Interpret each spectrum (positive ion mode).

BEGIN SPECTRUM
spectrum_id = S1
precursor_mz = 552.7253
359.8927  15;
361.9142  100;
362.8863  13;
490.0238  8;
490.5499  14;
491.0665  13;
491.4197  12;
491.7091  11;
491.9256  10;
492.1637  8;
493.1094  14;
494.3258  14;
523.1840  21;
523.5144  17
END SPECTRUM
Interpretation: Likely inorganic or metal-containing ion. Estimated probability 0.65. It comes off at 18.4 min.

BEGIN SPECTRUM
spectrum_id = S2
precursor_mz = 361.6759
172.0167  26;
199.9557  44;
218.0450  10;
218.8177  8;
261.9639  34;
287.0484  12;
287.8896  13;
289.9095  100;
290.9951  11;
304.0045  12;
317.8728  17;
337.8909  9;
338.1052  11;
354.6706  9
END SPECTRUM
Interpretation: Likely inorganic or metal-containing ion. Estimated probability 0.65. It comes off at 18.6 min.

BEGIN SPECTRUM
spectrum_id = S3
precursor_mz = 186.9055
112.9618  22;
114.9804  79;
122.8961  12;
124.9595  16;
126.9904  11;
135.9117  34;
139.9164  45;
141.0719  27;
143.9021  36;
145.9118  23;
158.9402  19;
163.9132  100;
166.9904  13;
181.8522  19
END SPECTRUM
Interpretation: Likely inorganic or metal-containing ion. Estimated probability 0.65. It comes off at 19.4 min.

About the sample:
Sample origin: Fungi
MS platform: amaZon X
Preparation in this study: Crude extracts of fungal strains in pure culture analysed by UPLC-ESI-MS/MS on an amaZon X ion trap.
Material: crude extract of pure fungal culture
Method: UPLC-ESI-MS/MS, amaZon X
Setting: root endosphere isolate
Project: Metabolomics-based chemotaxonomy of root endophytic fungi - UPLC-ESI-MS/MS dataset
